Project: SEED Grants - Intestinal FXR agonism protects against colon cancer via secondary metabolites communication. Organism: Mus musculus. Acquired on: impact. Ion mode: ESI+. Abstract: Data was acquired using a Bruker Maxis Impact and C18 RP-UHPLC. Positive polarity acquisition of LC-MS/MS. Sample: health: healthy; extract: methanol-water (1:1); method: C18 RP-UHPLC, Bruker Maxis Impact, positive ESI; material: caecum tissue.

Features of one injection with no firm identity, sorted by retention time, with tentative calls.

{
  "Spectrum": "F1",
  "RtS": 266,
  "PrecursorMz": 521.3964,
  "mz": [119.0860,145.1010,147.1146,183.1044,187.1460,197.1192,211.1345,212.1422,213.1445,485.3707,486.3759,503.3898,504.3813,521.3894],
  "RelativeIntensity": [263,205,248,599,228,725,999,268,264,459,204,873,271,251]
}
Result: [M+H]+ of C30H52N2O5; probably Lys-CDCA, CC(CCC(=O)NC(CCCCN)C(=O)O)C1CCC2C3C(O)CC4CC(O)CCC4(C)C3CCC12C or a near isomer.

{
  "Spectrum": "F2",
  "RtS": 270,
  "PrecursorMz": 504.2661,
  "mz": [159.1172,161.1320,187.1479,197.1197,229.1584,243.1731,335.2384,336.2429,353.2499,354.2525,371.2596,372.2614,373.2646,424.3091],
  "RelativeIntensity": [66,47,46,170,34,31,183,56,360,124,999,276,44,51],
  "ann": ["C12H15+","C12H17+","C14H19+","","","","C21H35OS+","","C21H37O2S+","","C21H39O3S+","","","C24H42NO5+"]
}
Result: Ion formula probably C24H42NO8S+. Class: Steroids and steroid derivatives. A better scan would help confirm this.
Possible structures for C24H38O8S [M+NH4]+ (probability): 0.11 CC(CCC(=O)O)C1CCC2C3C(OS(=O)(=O)O)CC4CC(=O)CCC4(C)C3CC(O)C12C; 0.89 not listed

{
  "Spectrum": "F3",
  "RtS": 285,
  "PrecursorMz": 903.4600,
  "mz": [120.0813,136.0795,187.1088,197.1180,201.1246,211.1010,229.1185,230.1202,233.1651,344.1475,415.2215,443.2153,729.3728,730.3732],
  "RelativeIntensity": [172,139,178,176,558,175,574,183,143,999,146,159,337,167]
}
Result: Low-mass fragments fit 120.0813 C8H10N+. Possible markers: 120.0813 (phenylalanine immonium).

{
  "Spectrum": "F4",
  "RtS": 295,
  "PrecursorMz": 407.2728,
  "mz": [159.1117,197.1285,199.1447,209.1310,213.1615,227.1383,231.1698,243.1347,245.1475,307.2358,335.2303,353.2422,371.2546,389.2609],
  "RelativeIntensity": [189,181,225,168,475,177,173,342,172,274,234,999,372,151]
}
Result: Precursor loses H2O to 389.2609, 2 H2O to 371.2546, 3 H2O to 353.2422.

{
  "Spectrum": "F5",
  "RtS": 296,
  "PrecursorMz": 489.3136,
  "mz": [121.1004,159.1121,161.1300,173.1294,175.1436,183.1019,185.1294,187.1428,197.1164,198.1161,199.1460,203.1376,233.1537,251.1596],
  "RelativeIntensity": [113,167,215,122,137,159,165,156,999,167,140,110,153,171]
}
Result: Unassigned.

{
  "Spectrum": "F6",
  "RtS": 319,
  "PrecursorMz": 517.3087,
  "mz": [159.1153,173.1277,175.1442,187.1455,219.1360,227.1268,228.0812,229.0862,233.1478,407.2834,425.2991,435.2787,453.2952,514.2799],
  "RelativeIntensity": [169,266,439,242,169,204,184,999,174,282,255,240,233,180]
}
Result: Precursor loses CH2O2 + H2O to 453.2952.

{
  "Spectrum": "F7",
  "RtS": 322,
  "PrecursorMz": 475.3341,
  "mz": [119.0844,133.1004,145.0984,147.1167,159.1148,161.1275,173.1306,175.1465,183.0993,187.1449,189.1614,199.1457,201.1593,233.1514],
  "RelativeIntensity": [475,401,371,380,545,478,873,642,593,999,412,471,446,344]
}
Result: Low-mass fragments fit 147.1167 C11H15+.

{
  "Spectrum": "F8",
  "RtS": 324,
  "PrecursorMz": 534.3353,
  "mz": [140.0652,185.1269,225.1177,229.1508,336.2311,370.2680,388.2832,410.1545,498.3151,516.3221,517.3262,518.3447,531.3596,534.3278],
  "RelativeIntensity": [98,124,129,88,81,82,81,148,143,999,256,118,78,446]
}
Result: Precursor loses 2 H2O to 498.3151.

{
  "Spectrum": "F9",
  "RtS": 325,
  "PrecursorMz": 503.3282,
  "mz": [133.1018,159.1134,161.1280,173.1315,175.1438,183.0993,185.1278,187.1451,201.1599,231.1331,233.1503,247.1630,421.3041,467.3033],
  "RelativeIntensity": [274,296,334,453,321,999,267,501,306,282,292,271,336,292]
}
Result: Low-mass fragments fit 133.1018 C10H13+.

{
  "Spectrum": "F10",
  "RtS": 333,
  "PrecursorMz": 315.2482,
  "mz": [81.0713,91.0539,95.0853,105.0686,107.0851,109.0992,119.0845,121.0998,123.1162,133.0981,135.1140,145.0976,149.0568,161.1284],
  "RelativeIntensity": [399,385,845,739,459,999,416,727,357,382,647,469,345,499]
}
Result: Low-mass fragments fit 95.0853 C7H11+, 81.0713 C6H9+.

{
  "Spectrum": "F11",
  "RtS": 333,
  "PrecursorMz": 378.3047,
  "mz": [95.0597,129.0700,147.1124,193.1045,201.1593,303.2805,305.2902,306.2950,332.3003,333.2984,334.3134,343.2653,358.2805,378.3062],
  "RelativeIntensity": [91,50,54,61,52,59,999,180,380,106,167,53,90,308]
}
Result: Precursor loses CH2O2 to 332.3003. Low-mass fragments fit 147.1124 C6H15N2O2+.

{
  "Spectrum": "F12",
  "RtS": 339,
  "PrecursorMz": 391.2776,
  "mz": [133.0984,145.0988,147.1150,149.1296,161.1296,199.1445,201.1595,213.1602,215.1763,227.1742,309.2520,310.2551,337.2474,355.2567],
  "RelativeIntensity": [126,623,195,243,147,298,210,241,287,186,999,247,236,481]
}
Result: Precursor loses 2 H2O to 355.2567, 3 H2O to 337.2474.

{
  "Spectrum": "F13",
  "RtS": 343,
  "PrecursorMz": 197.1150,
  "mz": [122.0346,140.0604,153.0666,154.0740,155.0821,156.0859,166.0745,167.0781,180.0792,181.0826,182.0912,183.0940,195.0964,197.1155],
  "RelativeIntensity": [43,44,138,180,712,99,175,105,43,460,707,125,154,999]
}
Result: Ion formula probably C14H14N+. What was isolated is the M+1 isotope of that ion.

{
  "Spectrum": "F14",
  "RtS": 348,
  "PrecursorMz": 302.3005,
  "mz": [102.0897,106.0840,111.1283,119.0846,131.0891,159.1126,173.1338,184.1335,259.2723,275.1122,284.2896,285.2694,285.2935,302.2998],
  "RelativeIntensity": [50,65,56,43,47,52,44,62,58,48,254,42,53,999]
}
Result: Precursor loses H2O to 284.2896.

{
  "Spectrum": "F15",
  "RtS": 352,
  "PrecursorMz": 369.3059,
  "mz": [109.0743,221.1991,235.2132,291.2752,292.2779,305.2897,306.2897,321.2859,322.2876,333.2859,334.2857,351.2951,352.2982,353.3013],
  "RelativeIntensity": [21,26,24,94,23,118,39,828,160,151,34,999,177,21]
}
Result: Precursor loses H2O to 351.2951, 2 H2O to 333.2859, CH2O2 + H2O to 305.2897.

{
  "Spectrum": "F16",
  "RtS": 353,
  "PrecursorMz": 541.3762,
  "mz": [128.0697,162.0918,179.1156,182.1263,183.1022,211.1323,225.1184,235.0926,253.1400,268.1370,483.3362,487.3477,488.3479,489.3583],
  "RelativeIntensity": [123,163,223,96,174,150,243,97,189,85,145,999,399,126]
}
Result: Precursor loses 3 H2O to 487.3477.

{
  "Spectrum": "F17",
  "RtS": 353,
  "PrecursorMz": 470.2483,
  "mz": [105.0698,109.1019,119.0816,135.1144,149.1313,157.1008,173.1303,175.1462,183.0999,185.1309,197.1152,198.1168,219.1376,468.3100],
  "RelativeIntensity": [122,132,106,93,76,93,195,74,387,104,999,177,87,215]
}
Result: Low-mass fragments fit 109.1019 C8H13+, 105.0698 C8H9+.

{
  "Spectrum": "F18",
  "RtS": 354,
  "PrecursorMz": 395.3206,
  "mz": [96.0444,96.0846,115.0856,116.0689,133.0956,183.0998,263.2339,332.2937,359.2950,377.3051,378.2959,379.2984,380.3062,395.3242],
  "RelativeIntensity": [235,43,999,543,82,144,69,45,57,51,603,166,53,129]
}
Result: Precursor loses NH3 to 378.2959. Low-mass fragments fit 115.0856 C5H11N2O+.

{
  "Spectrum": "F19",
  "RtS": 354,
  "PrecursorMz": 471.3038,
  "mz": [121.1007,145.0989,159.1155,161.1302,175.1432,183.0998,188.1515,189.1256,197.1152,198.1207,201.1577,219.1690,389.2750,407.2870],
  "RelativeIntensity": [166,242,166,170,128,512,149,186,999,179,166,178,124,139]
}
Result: Precursor loses CH2O2 + H2O to 407.2870.

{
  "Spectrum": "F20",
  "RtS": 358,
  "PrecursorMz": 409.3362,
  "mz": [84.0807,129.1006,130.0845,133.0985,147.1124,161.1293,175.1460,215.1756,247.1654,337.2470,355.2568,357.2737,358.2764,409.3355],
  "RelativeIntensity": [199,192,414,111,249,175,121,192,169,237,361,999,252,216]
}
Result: Low-mass fragments fit 147.1124 C6H15N2O2+, 84.0807 C5H10N+. Possible markers: 84.0807 (lysine or pipecolate immonium).

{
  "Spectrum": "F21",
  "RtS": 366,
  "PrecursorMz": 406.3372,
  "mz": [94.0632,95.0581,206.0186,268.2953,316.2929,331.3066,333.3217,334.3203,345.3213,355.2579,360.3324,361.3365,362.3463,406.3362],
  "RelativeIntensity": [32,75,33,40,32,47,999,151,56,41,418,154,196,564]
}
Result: Precursor loses CO2 to 362.3463, CH2O2 to 360.3324.

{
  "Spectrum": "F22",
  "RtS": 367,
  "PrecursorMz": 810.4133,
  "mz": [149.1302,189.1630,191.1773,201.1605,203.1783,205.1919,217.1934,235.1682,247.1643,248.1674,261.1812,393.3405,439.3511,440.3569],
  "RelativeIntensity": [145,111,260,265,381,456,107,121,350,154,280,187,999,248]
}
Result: No confident match or formula.

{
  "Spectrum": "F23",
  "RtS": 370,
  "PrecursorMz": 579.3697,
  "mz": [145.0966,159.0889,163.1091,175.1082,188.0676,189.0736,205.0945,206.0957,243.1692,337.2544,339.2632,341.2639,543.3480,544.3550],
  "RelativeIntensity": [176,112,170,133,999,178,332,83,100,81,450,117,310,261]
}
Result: Precursor loses 2 H2O to 543.3480. Low-mass fragments fit 145.0966 C6H13N2O2+.

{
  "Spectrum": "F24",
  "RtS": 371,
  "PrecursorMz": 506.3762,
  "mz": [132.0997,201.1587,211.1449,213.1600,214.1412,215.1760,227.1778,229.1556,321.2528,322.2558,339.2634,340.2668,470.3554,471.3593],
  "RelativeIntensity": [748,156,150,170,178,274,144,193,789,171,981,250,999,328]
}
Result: Precursor loses 2 H2O to 470.3554.

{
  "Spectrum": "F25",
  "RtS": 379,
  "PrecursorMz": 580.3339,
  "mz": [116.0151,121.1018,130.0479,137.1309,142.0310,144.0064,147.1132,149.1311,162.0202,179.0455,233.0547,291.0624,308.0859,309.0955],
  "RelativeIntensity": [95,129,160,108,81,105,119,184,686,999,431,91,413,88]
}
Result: Low-mass fragments fit 121.1018 C9H13+.

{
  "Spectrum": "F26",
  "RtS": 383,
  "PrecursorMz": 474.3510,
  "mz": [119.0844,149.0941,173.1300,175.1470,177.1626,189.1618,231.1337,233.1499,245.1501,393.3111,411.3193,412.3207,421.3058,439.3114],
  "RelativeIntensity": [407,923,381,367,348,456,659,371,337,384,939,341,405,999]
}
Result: Not annotated.

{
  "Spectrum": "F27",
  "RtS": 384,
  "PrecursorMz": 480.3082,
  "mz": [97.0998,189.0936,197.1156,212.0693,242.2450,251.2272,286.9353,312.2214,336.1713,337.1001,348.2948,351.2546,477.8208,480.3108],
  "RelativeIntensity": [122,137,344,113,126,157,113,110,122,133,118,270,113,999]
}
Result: Ion formula probably C23H47NO7P+. A better scan would help confirm this.

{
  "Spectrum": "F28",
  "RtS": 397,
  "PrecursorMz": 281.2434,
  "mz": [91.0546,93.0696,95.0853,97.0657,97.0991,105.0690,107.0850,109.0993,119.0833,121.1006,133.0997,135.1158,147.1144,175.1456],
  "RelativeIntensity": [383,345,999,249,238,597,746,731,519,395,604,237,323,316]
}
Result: Unassigned.

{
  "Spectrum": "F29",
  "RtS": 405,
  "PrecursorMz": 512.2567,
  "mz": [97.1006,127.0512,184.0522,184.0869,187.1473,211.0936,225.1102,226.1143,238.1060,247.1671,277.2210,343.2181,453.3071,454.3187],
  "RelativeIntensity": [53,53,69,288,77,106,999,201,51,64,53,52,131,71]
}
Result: Low-mass fragments fit 97.1006 C7H13+.
